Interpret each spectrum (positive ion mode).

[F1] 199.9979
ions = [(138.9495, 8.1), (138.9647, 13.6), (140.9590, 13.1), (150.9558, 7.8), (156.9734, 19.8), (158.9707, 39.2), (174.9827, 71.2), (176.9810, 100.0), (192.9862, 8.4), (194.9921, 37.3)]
Likely inorganic or metal-containing ion. Estimated probability 0.80. RT = 0.9 min

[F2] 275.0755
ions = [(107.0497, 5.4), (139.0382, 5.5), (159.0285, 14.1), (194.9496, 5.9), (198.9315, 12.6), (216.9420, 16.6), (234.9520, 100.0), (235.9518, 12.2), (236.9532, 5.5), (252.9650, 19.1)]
Likely inorganic or metal-containing ion. Estimated probability 0.80. RT = 0.8 min

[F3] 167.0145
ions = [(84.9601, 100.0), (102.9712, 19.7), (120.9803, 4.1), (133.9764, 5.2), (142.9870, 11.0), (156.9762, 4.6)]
Likely inorganic or metal-containing ion. Estimated probability 0.80. RT = 1.5 min

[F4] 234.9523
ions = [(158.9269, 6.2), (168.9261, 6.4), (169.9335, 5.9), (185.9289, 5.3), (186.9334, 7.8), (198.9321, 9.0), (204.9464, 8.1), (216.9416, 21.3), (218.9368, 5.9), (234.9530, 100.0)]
Likely inorganic or metal-containing ion. Estimated probability 0.80. RT = 0.1 min

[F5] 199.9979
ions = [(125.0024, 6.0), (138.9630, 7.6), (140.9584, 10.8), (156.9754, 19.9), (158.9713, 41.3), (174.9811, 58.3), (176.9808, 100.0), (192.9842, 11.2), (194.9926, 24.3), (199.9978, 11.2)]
Likely inorganic or metal-containing ion. Estimated probability 0.80. RT = 1.6 min

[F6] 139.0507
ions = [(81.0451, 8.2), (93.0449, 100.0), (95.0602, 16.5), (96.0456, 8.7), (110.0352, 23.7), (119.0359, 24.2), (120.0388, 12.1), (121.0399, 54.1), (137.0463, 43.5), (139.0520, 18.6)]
Likely Urocanic acid, O=C(O)C=Cc1cnc[nH]1 (C6H6N2O2, [M+H]+). Estimated probability 0.83. RT = 0.3 min.
Possible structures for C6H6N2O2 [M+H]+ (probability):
Urocanic acid, O=C(O)C=Cc1cnc[nH]1 0.83
2-(1H-pyrimidin-6-ylidene)acetic acid, O=C(O)C=C1C=CN=CN1 0.06
none of these 0.11
Fragment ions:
81.0451 = C4H5N2+ (C2H2O2 lost)
93.0449 = C5H5N2+ (CH2O2 lost)
95.0602 = C5H7N2+ (CO2 lost)
96.0456 = C5H6NO+ (HNCO lost)
121.0399 = C6H5N2O+ (H2O lost)

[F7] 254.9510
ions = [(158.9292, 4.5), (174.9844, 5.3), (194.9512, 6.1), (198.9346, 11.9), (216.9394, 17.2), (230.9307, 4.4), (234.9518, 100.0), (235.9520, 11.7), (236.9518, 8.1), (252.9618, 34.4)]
Likely inorganic or metal-containing ion. Estimated probability 0.80. RT = 1.8 min

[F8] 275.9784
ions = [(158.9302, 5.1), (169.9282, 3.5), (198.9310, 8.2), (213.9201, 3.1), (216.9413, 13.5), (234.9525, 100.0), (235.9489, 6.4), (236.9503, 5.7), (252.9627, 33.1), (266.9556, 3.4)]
Likely inorganic or metal-containing ion. Estimated probability 0.80. RT = 0.2 min

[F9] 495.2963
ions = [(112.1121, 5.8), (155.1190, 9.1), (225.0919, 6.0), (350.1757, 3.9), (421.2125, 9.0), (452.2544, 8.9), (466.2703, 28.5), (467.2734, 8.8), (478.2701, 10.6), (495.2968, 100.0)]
Likely formula C28H38N4O4 ([M+H]+, ion C28H39N4O4+). Estimated probability 0.77. RT = 3.2 min.
Possible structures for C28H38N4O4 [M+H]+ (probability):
O=C1CC2NCCCNCCCCN(CCCN1)C(=O)CCc1ccc(O)c(c1)Oc1ccc2cc1 (in silico) 0.17
none of these 0.83
Fragment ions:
112.1121 = C7H14N+
155.1190 = C8H15N2O+
225.0919 = C15H13O2+
350.1757 = C22H24NO3+
421.2125 = C25H29N2O4+ (C3H10N2 lost)
452.2544 = C26H34N3O4+ (C2H5N lost)
466.2703 = C27H36N3O4+ (CH3N lost)
478.2701 = C28H36N3O4+ (NH3 lost)
495.2968 = C28H39N4O4+ precursor

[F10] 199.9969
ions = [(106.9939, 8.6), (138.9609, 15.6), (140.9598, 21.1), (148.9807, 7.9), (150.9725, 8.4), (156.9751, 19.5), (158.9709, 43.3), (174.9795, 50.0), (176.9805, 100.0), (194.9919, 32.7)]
Likely inorganic or metal-containing ion. Estimated probability 0.80. RT = 0.0 min

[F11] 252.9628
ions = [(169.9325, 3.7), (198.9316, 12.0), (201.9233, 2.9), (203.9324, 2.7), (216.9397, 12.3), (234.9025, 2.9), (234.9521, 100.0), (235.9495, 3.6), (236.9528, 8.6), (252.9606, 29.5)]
Likely inorganic or metal-containing ion. Estimated probability 0.80. RT = 0.1 min

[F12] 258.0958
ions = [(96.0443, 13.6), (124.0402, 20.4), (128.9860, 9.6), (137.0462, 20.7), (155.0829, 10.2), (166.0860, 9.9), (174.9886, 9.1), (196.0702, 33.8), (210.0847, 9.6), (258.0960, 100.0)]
Ion formula C9H17NNaO6+; adduct and structure open. Another ion of the same compound would help confirm this. RT = 0.4 min

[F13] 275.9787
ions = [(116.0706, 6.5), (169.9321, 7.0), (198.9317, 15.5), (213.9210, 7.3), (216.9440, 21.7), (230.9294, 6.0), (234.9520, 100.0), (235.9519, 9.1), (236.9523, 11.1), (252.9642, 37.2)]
Likely inorganic or metal-containing ion. Estimated probability 0.80. RT = 2.1 min

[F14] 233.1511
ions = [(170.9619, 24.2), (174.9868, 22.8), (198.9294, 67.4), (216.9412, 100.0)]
Ion formula C10H21N2O4+; adduct and structure open. A better scan would help confirm this. Some main peaks are unassigned, so the spectrum may be mixed. RT = 1.3 min

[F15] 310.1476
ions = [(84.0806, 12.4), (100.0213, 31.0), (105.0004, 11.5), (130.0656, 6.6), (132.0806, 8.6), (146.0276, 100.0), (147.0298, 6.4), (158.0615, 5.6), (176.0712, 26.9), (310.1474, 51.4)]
Likely formula C16H23NO3S ([M+H]+, ion C16H24NO3S+). Estimated probability 0.74. RT = 3.0 min.
Possible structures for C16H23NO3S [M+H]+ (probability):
CCC(C)(C)c1ccc(OCC2NC(C(=O)O)CS2)cc1 0.33
Cc1ccc(C(C)(C)C)c(OCC2NC(C(=O)O)CS2)c1 0.06
none of these 0.61
Fragment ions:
84.0806 = C5H10N+
100.0213 = C4H6NS+
105.0004 = C3H5O2S+
130.0656 = C9H8N+
132.0806 = C9H10N+
146.0276 = C5H8NO2S+
158.0615 = C10H8NO+
176.0712 = C10H10NO2+
310.1474 = C16H24NO3S+ precursor

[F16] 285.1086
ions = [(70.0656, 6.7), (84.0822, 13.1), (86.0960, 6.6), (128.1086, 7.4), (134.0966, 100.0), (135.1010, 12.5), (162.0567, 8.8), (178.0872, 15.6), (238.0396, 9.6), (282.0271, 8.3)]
Small ions: 86.0960 C5H12N+, 84.0822 C5H10N+, 70.0656 C4H8N+. Tentative formulas, best first: C12H17N2O6+ 0.12. RT = 2.9 min

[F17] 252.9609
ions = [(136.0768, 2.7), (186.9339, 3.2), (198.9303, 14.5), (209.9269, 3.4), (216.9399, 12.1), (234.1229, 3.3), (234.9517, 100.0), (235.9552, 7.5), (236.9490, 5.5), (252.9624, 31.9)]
Likely inorganic or metal-containing ion. Estimated probability 0.80. RT = 1.2 min

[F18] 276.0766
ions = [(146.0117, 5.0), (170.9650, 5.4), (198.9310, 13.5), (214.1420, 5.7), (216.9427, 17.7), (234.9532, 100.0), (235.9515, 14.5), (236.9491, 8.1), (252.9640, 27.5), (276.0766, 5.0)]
Likely metal adduct ion. Estimated probability 0.71. RT = 1.5 min

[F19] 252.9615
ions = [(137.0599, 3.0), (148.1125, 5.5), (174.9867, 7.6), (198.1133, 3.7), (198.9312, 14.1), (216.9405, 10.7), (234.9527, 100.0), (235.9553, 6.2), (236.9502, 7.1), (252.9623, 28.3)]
Likely inorganic or metal-containing ion. Estimated probability 0.80. RT = 2.2 min

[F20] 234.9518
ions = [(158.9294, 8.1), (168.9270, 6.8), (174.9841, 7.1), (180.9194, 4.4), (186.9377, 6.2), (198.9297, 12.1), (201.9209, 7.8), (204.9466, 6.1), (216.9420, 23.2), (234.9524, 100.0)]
Likely inorganic or metal-containing ion. Estimated probability 0.80. RT = 2.0 min

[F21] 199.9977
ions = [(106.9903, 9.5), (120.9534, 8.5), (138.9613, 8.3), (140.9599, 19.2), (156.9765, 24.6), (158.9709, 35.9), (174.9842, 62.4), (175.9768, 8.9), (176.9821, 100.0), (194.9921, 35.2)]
Likely inorganic or metal-containing ion. Estimated probability 0.80. RT = 1.9 min

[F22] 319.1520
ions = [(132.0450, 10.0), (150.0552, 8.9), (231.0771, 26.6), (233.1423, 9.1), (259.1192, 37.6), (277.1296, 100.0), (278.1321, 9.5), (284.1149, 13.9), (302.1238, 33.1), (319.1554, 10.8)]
Tentative composition C14H19N6O3+. A better scan would help confirm this. Estimated probability 0.74. RT = 2.9 min.
Fragment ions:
132.0450 = C8H6NO+
150.0552 = C8H8NO2+
231.0771 = C12H11N2O3+ (C2H8N4 lost)
233.1423 = C12H17N4O+ (C2H2N2O2 lost)
259.1192 = C13H15N4O2+ (CH4N2O lost)
277.1296 = C13H17N4O3+ (CH2N2 lost)
284.1149 = C14H14N5O2+ (H2O + NH3 lost)
302.1238 = C14H16N5O3+ (NH3 lost)
319.1554 = C14H19N6O3+ precursor

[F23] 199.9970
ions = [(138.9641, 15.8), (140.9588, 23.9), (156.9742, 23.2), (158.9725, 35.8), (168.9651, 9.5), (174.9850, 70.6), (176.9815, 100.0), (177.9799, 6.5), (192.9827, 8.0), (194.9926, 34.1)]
Likely inorganic or metal-containing ion. Estimated probability 0.80. RT = 2.4 min

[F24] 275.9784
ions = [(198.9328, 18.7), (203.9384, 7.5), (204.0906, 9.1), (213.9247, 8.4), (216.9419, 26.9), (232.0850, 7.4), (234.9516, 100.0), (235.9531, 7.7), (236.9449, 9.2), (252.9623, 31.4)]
Likely inorganic or metal-containing ion. Estimated probability 0.80. RT = 1.3 min

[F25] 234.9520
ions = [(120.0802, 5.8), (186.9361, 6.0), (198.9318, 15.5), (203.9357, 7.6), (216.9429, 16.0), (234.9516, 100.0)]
Likely inorganic or metal-containing ion. Estimated probability 0.80. RT = 1.5 min

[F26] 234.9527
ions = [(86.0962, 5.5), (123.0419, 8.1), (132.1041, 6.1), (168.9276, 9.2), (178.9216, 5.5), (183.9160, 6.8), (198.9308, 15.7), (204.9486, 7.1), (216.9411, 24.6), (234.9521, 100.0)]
Likely inorganic or metal-containing ion. Estimated probability 0.80. RT = 1.1 min

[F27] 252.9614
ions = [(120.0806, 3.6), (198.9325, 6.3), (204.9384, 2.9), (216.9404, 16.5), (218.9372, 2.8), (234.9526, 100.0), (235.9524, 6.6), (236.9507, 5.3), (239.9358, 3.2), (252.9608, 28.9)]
Likely inorganic or metal-containing ion. Estimated probability 0.80. RT = 1.7 min

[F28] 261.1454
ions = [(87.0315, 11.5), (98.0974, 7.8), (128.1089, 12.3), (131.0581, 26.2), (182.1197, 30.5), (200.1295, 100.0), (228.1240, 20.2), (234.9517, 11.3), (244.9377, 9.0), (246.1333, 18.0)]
Tentative composition C11H21N2O5+. Estimated probability 0.86. RT = 0.7 min.
Fragment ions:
98.0974 = C6H12N+
128.1089 = C7H14NO+
182.1197 = C10H16NO2+ (CH5NO3 lost)
200.1295 = C10H18NO3+ (CH3NO2 lost)

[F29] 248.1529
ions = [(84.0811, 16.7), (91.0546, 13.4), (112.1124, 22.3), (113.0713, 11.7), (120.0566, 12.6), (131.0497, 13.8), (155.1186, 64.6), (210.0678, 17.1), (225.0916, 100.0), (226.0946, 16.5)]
Small ions: 112.1124 C7H14N+, 84.0811 C5H10N+. Possible markers: 84.0811 (lysine or pipecolate immonium). RT = 3.3 min

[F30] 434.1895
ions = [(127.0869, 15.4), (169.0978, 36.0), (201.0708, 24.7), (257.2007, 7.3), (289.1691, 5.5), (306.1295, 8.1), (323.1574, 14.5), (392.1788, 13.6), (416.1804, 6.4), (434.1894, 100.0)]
Likely formula C17H31N5O4S2 ([M+H]+, ion C17H32N5O4S2+). Estimated probability 0.85. RT = 1.0 min.
Fragment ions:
127.0869 = C6H11N2O+
169.0978 = C8H13N2O2+
392.1788 = C15H30N5O3S2+ (C2H2O lost)
416.1804 = C17H30N5O3S2+ (H2O lost)
434.1894 = C17H32N5O4S2+ precursor

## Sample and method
Species: Mus musculus
Acquired on: maXis
Preparation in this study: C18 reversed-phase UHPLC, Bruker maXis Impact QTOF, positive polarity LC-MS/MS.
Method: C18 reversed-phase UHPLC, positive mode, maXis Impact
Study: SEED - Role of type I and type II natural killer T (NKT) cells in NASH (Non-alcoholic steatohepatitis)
